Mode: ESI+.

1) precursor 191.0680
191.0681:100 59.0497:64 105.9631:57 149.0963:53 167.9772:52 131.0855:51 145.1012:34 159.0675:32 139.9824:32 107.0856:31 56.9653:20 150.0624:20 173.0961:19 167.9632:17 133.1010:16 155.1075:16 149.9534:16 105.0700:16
Best ion formula, uncertain: C9H12NaO3+. A better scan would help confirm this. Some main peaks are unassigned, so the spectrum may be mixed. Retention time: 1.6 min.

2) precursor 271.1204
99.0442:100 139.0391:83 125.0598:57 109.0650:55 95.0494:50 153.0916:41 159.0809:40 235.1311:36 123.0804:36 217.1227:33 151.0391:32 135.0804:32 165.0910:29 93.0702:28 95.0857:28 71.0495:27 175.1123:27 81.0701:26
By mass alone: 125.0598 C7H9O2+, 109.0650 C7H9O+, 99.0442 C5H7O2+, 95.0857 C7H11+, 95.0494 C6H7O+, 93.0702 C7H9+, 81.0701 C6H9+, 71.0495 C4H7O+. Tentative formulas, best first: C13H20ClN2O2+ (95% of fragment height). Retention time: 1.6 min.

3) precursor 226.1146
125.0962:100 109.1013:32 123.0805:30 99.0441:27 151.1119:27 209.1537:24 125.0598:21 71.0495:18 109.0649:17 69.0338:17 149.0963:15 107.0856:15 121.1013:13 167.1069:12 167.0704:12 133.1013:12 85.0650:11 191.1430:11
By mass alone: 99.0441 C5H7O2+, 85.0650 C5H9O+, 71.0495 C4H7O+, 69.0338 C4H5O+. Retention time: 1.6 min.

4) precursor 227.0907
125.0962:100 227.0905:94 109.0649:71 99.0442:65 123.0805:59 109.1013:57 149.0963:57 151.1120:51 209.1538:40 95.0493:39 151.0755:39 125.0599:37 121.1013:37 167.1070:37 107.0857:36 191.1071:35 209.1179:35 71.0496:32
Ion C11H15O5+, likely [M+H]+ of C11H14O5; structure open. A better scan would help confirm this. Retention time: 1.5 min.
Chance of each structure for C11H14O5 [M+H]+: COc1cc(C(=O)CCO)cc(OC)c1O (22%); 3-hydroxy-1-(2-hydroxy-4,5-dimethoxyphenyl)propan-1-one, COc1cc(O)c(C(=O)CCO)cc1OC (20%); 3-hydroxy-1-(2-hydroxy-4,6-dimethoxyphenyl)propan-1-one, COc1cc(O)c(C(=O)CCO)c(OC)c1 (5%); 3-hydroxy-1-(3-hydroxy-4,5-dimethoxyphenyl)propan-1-one, COc1cc(C(=O)CCO)cc(O)c1OC (3%); none of these (50%)
Peak assignments: 71.0496 C4H7O+; 95.0493 C6H7O+; 99.0442 C5H7O2+; 107.0857 C8H11+; 109.0649 C7H9O+; 109.1013 C8H13+; 125.0599 C7H9O2+; 151.0755 C9H11O2+ (loss of C2H4O3); 227.0905 C11H15O5+ (precursor)

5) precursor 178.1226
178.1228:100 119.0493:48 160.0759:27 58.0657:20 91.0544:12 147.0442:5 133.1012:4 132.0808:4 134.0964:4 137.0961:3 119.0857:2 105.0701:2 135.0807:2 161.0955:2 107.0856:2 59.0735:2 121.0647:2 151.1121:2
Ion C11H16NO+, likely [M]+ of C11H16NO; structure open. Retention time: 1.7 min.
Chance of each structure for C11H16NO [M]+: (2-formylphenyl)methyl-trimethylazanium, C[N+](C)(C)Cc1ccccc1C=O (19%); (3-formylphenyl)methyl-trimethylazanium, C[N+](C)(C)Cc1cccc(C=O)c1 (5%); trimethyl(phenacyl)azanium, C[N+](C)(C)CC(=O)c1ccccc1 (3%); none of these (73%)
Peak assignments: 58.0657 C3H8N+; 91.0544 C7H7+ (loss of C4H9NO); 105.0701 C8H9+ (loss of C3H7NO); 119.0493 C8H7O+ (loss of C3H9N); 119.0857 C9H11+ (loss of C2H5NO); 132.0808 C9H10N+ (loss of C2H6O); 134.0964 C9H12N+ (loss of C2H4O); 137.0961 C9H13O+ (loss of C2H3N); 178.1228 C11H16NO+ (precursor)

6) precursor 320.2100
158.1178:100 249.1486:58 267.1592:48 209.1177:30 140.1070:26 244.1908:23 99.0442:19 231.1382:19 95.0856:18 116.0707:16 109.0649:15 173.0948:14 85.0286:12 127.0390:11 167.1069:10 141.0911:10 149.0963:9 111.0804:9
By mass alone: 158.1178 C8H16NO2+, 141.0911 C8H13O2+, 116.0707 C5H10NO2+, 109.0649 C7H9O+, 99.0442 C5H7O2+, 95.0856 C7H11+, 85.0286 C4H5O2+. Retention time: 1.8 min.

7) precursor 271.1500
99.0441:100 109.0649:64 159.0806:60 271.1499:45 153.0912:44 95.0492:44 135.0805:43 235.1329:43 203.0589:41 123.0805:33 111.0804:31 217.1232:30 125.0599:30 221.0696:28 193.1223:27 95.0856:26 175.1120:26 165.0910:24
By mass alone: 95.0856 C7H11+. Tentative formulas, best first: C12H24NaO5+ (76% of fragment height). Retention time: 1.8 min.

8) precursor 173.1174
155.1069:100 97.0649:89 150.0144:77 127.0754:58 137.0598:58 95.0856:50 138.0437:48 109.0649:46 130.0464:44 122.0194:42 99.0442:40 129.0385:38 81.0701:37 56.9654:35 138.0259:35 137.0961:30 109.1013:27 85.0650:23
Ion C9H17O3+, likely [M+H]+ of C9H16O3; structure open. Retention time: 1.5 min.
Peak assignments: 81.0701 C6H9+ (loss of C3H8O3); 85.0650 C5H9O+ (loss of C4H8O2); 95.0856 C7H11+ (loss of C2H6O3); 97.0649 C6H9O+ (loss of C3H8O2); 99.0442 C5H7O2+ (loss of C4H10O); 109.0649 C7H9O+ (loss of C2H8O2); 109.1013 C8H13+ (loss of CH2O2 + H2O); 127.0754 C7H11O2+ (loss of C2H6O); 137.0961 C9H13O+ (loss of 2 H2O); 155.1069 C9H15O2+ (loss of H2O)

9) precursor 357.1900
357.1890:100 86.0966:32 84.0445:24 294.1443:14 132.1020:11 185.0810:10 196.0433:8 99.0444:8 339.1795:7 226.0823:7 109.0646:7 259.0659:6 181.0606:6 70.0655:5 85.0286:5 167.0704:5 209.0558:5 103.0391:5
Losses from the precursor: H2O to 339.1795. By mass alone: 132.1020 C6H14NO2+, 103.0391 C4H7O3+, 99.0444 C5H7O2+, 86.0966 C5H12N+, 85.0286 C4H5O2+, 84.0445 C4H6NO+, 70.0655 C4H8N+. Retention time: 1.8 min.

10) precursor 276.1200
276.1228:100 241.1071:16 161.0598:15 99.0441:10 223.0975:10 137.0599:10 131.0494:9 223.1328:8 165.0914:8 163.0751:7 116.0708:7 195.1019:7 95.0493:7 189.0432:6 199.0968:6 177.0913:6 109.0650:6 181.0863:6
By mass alone: 116.0708 C5H10NO2+, 109.0650 C7H9O+, 99.0441 C5H7O2+, 95.0493 C6H7O+. Retention time: 1.6 min.

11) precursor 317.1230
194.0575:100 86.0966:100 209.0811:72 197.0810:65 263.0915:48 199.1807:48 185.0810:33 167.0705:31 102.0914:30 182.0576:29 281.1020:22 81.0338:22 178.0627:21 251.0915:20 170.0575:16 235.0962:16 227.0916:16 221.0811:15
Losses from the precursor: 2 H2O to 281.1020, 3 H2O to 263.0915, C5H8O4 to 185.0810. By mass alone: 102.0914 C5H12NO+, 86.0966 C5H12N+, 81.0338 C5H5O+. Retention time: 1.7 min.

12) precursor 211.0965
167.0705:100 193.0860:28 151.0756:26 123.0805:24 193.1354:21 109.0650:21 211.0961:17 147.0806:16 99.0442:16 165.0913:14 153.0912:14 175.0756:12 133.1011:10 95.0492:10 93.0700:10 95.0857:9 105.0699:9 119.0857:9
Composition C11H15O4+; not identified further. A better scan would help confirm this. Retention time: 1.6 min.
Peak assignments: 93.0700 C7H9+; 95.0492 C6H7O+; 95.0857 C7H11+; 99.0442 C5H7O2+; 105.0699 C8H9+; 109.0650 C7H9O+; 119.0857 C9H11+ (loss of C2H4O4); 147.0806 C10H11O+ (loss of CH2O2 + H2O); 151.0756 C9H11O2+ (loss of C2H4O2); 165.0913 C10H13O2+ (loss of CH2O2); 167.0705 C9H11O3+ (loss of C2H4O); 175.0756 C11H11O2+ (loss of 2 H2O); 193.0860 C11H13O3+ (loss of H2O); 211.0961 C11H15O4+ (precursor)

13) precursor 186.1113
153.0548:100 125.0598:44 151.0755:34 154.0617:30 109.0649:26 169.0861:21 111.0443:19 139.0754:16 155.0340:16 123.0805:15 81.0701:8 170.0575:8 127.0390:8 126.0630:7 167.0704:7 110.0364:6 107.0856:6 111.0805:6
Ion C9H16NO3+, likely [M+NH4]+ of C9H12O3; structure open. Retention time: 1.6 min.
Chance of each structure for C9H12O3 [M+NH4]+: 1,2,3-trimethoxybenzene, COc1cccc(OC)c1OC (6%); 1,2,4-Trimethoxybenzene, COc1ccc(OC)c(OC)c1 (4%); none of these (90%)
Peak assignments: 81.0701 C6H9+; 107.0856 C8H11+ (loss of CH5NO3); 109.0649 C7H9O+ (loss of C2H7NO2); 111.0443 C6H7O2+ (loss of C3H9NO); 111.0805 C7H11O+ (loss of C2H5NO2); 125.0598 C7H9O2+ (loss of C2H7NO); 127.0390 C6H7O3+ (loss of C3H9N); 139.0754 C8H11O2+ (loss of CH5NO); 151.0755 C9H11O2+ (loss of H2O + NH3); 154.0617 C8H10O3+•; 169.0861 C9H13O3+ (loss of NH3)

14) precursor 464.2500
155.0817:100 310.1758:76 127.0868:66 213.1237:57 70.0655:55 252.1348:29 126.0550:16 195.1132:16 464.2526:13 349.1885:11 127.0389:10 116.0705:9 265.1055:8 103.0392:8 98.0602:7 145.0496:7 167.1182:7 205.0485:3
Likely NCC(=O)N1CCCC1C(=O)N1CCCC1C(=O)N1CCCC1C(=O)N1CCCC1C(=O)O or a close isomer (C22H33N5O6, [M+H]+). Retention time: 1.5 min.
Chance of each structure for C22H33N5O6 [M+H]+: NCC(=O)N1CCCC1C(=O)N1CCCC1C(=O)N1CCCC1C(=O)N1CCCC1C(=O)O (74%); none of these (26%)
Peak assignments: 70.0655 C4H8N+; 98.0602 C5H8NO+; 103.0392 C4H7O3+; 116.0705 C5H10NO2+; 126.0550 C6H8NO2+; 127.0389 C6H7O3+; 127.0868 C6H11N2O+; 145.0496 C6H9O4+; 155.0817 C7H11N2O2+; 167.1182 C9H15N2O+; 195.1132 C10H15N2O2+; 213.1237 C10H17N2O3+; 252.1348 C12H18N3O3+; 310.1758 C15H24N3O4+; 464.2526 C22H34N5O6+ (precursor)

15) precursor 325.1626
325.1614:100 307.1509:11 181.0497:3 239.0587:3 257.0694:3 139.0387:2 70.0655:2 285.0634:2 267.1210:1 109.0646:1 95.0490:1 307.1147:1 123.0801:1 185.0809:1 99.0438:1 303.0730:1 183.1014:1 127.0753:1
By mass alone: 70.0655 C4H8N+. Retention time: 1.6 min.

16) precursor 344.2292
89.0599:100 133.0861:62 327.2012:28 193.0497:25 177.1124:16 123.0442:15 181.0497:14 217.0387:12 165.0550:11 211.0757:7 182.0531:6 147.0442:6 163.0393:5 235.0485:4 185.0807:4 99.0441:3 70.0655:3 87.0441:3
[M+NH4]+ of C14H30O8, probably heptaethylene glycol, OCCOCCOCCOCCOCCOCCOCCO. Retention time: 1.7 min.
Chance of each structure for C14H30O8 [M+NH4]+: heptaethylene glycol, OCCOCCOCCOCCOCCOCCOCCO (80%); none of these (20%)
Peak assignments: 89.0599 C4H9O2+ (*CCOCCO); 123.0442 C7H7O2+; 147.0442 C9H7O2+; 165.0550 C9H9O3+; 177.1124 C8H17O4+ (*CCOCCOCCOCCO); 327.2012 C14H31O8+ (loss of NH3)

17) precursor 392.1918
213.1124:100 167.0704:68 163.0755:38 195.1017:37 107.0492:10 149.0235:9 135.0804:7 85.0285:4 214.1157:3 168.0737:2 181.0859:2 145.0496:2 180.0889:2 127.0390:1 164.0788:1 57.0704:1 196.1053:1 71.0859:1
Tentatively Dihydrosyringin, COc1cc(CCCO)cc(OC)c1OC1OC(CO)C(O)C(O)C1O or a related isomer (C17H26O9, [M+NH4]+). Class: Organooxygen compounds. Retention time: 1.7 min.
Chance of each structure for C17H26O9 [M+NH4]+: Dihydrosyringin, COc1cc(CCCO)cc(OC)c1OC1OC(CO)C(O)C(O)C1O (62%); none of these (38%)
Peak assignments: 107.0492 C7H7O+; 149.0235 C8H5O3+; 163.0755 C10H11O2+; 167.0704 C9H11O3+; 195.1017 C11H15O3+; 213.1124 C11H17O4+

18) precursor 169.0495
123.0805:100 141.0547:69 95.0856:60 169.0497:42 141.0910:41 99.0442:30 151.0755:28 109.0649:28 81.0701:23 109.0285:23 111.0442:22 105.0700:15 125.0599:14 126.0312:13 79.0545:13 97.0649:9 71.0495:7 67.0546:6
Ion C8H9O4+, likely [M+H]+ of C8H8O4; structure open. Retention time: 1.8 min.

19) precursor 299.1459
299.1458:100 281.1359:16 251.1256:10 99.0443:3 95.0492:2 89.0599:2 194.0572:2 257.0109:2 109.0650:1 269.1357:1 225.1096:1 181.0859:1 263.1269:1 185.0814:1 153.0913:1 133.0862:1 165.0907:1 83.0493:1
Best ion formula, uncertain: C13H24NaO6+. Retention time: 1.6 min.
Peak assignments: 83.0493 C5H7O+; 89.0599 C4H9O2+; 95.0492 C6H7O+; 99.0443 C5H7O2+; 109.0650 C7H9O+; 165.0907 C10H13O2+; 181.0859 C10H13O3+; 185.0814 C9H13O4+; 225.1096 C10H18NaO4+ (loss of C3H6O2); 251.1256 C12H20NaO4+ (loss of CH4O2); 269.1357 C12H22NaO5+ (loss of CH2O); 281.1359 C13H22NaO5+ (loss of H2O); 299.1458 C13H24NaO6+ (precursor)

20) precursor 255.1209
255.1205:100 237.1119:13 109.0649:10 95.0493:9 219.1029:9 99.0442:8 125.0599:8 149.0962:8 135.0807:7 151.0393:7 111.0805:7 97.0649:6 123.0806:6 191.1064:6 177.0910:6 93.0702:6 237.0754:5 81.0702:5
Ion C11H20NaO5+, likely [M+Na]+ of C11H20O5; structure open. A better scan would help confirm this. Retention time: 1.5 min.
Peak assignments: 81.0702 C6H9+; 93.0702 C7H9+; 95.0493 C6H7O+; 97.0649 C6H9O+; 99.0442 C5H7O2+; 109.0649 C7H9O+; 111.0805 C7H11O+; 125.0599 C7H9O2+; 177.0910 C11H13O2+ (loss of H7NaO3); 255.1205 C11H20NaO5+ (precursor)

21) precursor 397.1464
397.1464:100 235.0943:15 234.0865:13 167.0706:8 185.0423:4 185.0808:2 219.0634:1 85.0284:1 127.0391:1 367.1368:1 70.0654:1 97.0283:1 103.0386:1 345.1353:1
Tentatively Dihydrosyringin, COc1cc(CCCO)cc(OC)c1OC1OC(CO)C(O)C(O)C1O or a related isomer (C17H26O9, [M+Na]+). Retention time: 1.7 min.
Chance of each structure for C17H26O9 [M+Na]+: Dihydrosyringin, COc1cc(CCCO)cc(OC)c1OC1OC(CO)C(O)C(O)C1O (41%); none of these (59%)
Peak assignments: 85.0284 C4H5O2+; 97.0283 C5H5O2+; 103.0386 C4H7O3+; 127.0391 C6H7O3+; 167.0706 C9H11O3+; 185.0423 C6H10NaO5+; 185.0808 C9H13O4+; 219.0634 C10H12NaO4+; 234.0865 C11H15NaO4+•; 235.0943 C11H16NaO4+; 367.1368 C16H24NaO8+ (loss of CH2O); 397.1464 C17H26NaO9+ (precursor)

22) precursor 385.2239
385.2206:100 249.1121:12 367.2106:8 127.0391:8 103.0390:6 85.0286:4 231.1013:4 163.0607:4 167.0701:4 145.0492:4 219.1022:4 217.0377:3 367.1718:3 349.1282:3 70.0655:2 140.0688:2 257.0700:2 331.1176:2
By mass alone: 127.0391 C6H7O3+, 103.0390 C4H7O3+, 85.0286 C4H5O2+, 70.0655 C4H8N+. Retention time: 1.8 min.

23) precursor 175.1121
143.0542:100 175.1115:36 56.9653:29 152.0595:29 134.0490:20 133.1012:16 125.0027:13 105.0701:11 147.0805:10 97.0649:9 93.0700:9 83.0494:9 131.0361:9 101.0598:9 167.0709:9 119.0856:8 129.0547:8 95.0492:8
Best ion formula, uncertain: C12H15O+. Some main peaks are unassigned, so the spectrum may be mixed. Retention time: 1.8 min.

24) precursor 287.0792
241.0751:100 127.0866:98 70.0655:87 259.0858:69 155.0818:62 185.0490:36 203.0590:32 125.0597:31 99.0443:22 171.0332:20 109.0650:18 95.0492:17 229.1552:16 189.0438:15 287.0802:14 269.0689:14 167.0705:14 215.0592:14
Losses from the precursor: H2O to 269.0689, CH2O2 to 241.0751. By mass alone: 155.0818 C7H11N2O2+, 109.0650 C7H9O+, 99.0443 C5H7O2+, 95.0492 C6H7O+, 70.0655 C4H8N+. Tentative formulas, best first: C12H16ClN2O4+ (77% of fragment height). Retention time: 1.5 min.

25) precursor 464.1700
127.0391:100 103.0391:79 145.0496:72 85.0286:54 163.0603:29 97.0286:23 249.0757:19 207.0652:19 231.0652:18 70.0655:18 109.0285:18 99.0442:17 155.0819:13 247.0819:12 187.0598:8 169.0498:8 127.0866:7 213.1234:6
By mass alone: 127.0391 C6H7O3+, 109.0285 C6H5O2+, 103.0391 C4H7O3+, 99.0442 C5H7O2+, 97.0286 C5H5O2+, 85.0286 C4H5O2+, 70.0655 C4H8N+. Tentative formulas, best first: C18H30N3O9S+ (100% of fragment height). Retention time: 1.8 min.

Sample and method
Organism: Homo sapiens
Acquired on: Q Exactive
Extract: ethanol-water (9:1)
Material: oral cavity
Clinical group: healthy
Method: C18 positive ESI, Q Exactive
Study: Amerindians UrbanizationGradient
Tags: feces, urine, skin, urban
